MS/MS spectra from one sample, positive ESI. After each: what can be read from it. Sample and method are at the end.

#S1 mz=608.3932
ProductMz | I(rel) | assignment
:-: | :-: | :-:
183.1030 | 18 | 
184.0758 | 42 | 
301.1433 | 16 | C18H21O4+
323.2232 | 20 | C19H31O4+
333.2459 | 28 | C24H31N+•
341.3054 | 100 | C21H41O3+
342.3102 | 20 | 
343.3089 | 19 | 
449.3619 | 46 | C28H49O4+
450.3600 | 16 | C27H48NO4+
What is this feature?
Best ion formula, uncertain: C30H59NO9P+. A better scan would help confirm this. (p = 0.55). Retention 478 s.

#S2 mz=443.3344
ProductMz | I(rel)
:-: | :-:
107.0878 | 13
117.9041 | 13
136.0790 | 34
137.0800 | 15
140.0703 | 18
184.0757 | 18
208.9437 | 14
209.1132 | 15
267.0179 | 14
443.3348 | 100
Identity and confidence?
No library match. Formula: undetermined. Retention 494 s.

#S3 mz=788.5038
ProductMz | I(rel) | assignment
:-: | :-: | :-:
184.0750 | 100 | 
185.0831 | 12 | C12H11NO+•
255.1755 | 18 | C18H23O+
282.2612 | 12 | 
313.2711 | 31 | 
331.2222 | 14 | 
341.3051 | 14 | C21H41O3+
645.4592 | 11 | 
647.4873 | 18 | C39H67O7+
698.3876 | 11 | 
Best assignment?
Best ion formula, uncertain: C41H75NO11P+. (p = 0.57). Retention 500 s.

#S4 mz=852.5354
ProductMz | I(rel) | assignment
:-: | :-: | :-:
184.0755 | 100 | 
185.0782 | 14 | 
310.3100 | 5 | C20H40NO+
341.3027 | 7 | 
485.1519 | 5 | 
659.4697 | 7 | 
669.4802 | 5 | 
795.4757 | 7 | C43H72O11P+ loss of C3H7N
836.5524 | 6 | 
852.5372 | 23 | precursor
What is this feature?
Likely formula C46H78NO11P ([M+H]+, ion C46H79NO11P+). (p = 0.74). Retention 503 s.

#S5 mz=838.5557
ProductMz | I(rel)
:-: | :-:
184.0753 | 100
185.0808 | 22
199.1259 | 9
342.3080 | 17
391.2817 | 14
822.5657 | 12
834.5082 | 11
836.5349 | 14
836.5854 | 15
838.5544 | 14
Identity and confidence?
Likely the lipid PC 38:6;O2 (C46H80NO10P, [M+H]+). Retention 510 s.

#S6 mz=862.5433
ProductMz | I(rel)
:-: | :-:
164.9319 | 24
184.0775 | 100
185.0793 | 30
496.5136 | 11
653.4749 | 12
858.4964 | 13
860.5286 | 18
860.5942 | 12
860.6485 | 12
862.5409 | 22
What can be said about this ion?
Best ion formula, uncertain: C44H81NO13P+. Retention 510 s.

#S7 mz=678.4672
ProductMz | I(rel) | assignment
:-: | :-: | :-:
164.9323 | 14 | 
184.0748 | 100 | 
321.2404 | 38 | C20H33O3+
322.2436 | 15 | 
323.2212 | 10 | C19H31O4+
325.2086 | 17 | 
379.2798 | 62 | 
380.2845 | 16 | 
393.2512 | 9 | 
678.4663 | 16 | precursor
What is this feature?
Tentatively the lipid PC 27:1;O (C35H68NO9P, [M+H]+). A better scan would help confirm this. (p = 0.70). Retention 518 s.

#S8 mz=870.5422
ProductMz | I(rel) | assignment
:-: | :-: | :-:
157.0591 | 7 | 
184.0750 | 100 | 
185.0858 | 8 | 
277.1785 | 6 | C17H25O3+
336.2165 | 7 | C19H30NO4+
341.3047 | 10 | C21H41O3+
496.0482 | 6 | 
581.2902 | 6 | C30H46O9P+
689.6406 | 6 | 
852.5479 | 8 | 
What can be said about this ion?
Likely formula C46H80NO12P ([M+H]+, ion C46H81NO12P+). A better scan would help confirm this. (p = 0.73). Retention 524 s.

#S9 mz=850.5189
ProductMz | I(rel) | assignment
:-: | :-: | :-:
83.0900 | 10 | 
99.0498 | 12 | 
133.0903 | 9 | 
184.0760 | 100 | 
185.0789 | 10 | 
341.3076 | 14 | C24H39N+•
667.4338 | 12 | 
761.1932 | 10 | 
791.4403 | 12 | 
828.5418 | 11 | 
Annotation?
Tentatively the lipid PC 38:8;O3 (C46H76NO11P, [M+H]+). (p = 0.57). Retention 536 s.

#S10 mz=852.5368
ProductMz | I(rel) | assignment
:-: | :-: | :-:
184.0761 | 100 | 
265.1408 | 6 | 
341.3088 | 6 | 
447.3444 | 6 | C28H47O4+
669.4685 | 7 | 
791.4515 | 11 | 
793.4648 | 20 | C43H70O11P+ loss of C3H9N
794.4636 | 12 | C42H69NO11P+ loss of C4H10
850.5104 | 6 | 
852.5452 | 16 | precursor
Annotation?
Best ion formula, uncertain: C46H79NO11P+. Likely class: Glycerophospholipids. (p = 0.85). Retention 545 s.

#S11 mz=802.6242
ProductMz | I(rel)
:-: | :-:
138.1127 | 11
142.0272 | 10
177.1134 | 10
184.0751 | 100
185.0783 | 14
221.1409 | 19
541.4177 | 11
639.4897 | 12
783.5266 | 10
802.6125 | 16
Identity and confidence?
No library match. Formula: undetermined. Retention 548 s.

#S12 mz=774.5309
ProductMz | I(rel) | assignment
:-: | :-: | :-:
121.1159 | 8 | 
184.0753 | 100 | 
185.0745 | 9 | 
491.3633 | 9 | C30H52O3P+
613.3483 | 9 | 
615.4991 | 13 | C39H67O5+
656.4294 | 12 | C35H63NO8P+
754.4852 | 12 | 
754.5343 | 8 | 
774.5367 | 17 | precursor
Best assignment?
Tentatively the lipid PS 35:2 (C41H76NO10P, [M+H]+). A better scan would help confirm this. (p = 0.67). Retention 553 s.

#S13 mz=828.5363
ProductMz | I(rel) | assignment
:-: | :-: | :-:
135.0813 | 9 | C9H11O+
184.0758 | 100 | 
185.0769 | 23 | 
231.1397 | 10 | 
244.1402 | 9 | 
342.3004 | 9 | C20H40NO3+
435.3563 | 9 | 
643.6091 | 9 | 
808.5914 | 10 | 
828.5411 | 31 | precursor
What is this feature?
Likely formula C44H78NO11P ([M+H]+, ion C44H79NO11P+). Likely class: Glycerophospholipids. (p = 0.79). Retention 561 s.
Possible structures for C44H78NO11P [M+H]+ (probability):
- CCCCCC=CCC1C(=CC2OC2CCCC(=O)OC(COC(=O)CCCCCCCCCCCCCCC)COP(=O)([O-])OCC[N+](C)(C)C)C(=O)CC1O: 38%
- CCC=CCC(O)C=CC1C2CC(OO2)C1CC=CCCCC(=O)OC(COC(=O)CCCCCCCCCCCCCCC)COP(=O)([O-])OCC[N+](C)(C)C: 3%
- other: 59%

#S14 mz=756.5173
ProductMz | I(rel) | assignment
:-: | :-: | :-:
125.0051 | 8 | 
146.9837 | 9 | C4H4O4P+
157.1040 | 9 | 
164.1142 | 7 | 
184.0751 | 100 | 
185.0796 | 11 | 
203.0891 | 8 | 
341.3099 | 8 | 
614.3862 | 7 | 
756.5156 | 12 | precursor
What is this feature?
Tentatively the lipid PS 35:2 (C41H76NO10P, [M+H-H2O]+). (p = 0.57). Retention 567 s.

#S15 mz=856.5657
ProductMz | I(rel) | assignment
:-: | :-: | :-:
125.0004 | 16 | C2H6O4P+
184.0739 | 100 | 
185.0842 | 16 | C12H11NO+•
313.2654 | 12 | 
389.2327 | 16 | C23H33O5+
524.3857 | 14 | C30H55NO4P+
655.4903 | 14 | 
673.4976 | 22 | 
854.5500 | 19 | 
856.5703 | 17 | precursor
Annotation?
Best ion formula, uncertain: C46H83NO11P+. (p = 0.57). Retention 573 s.

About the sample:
Organism or sample type: Mus musculus
Instrument: maXis
Extract: ethanol-water (9:1)
Health: healthy
Genotype: germ free
Sex: female
Method: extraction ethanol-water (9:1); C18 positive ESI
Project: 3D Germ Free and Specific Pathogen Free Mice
Tags: mouse
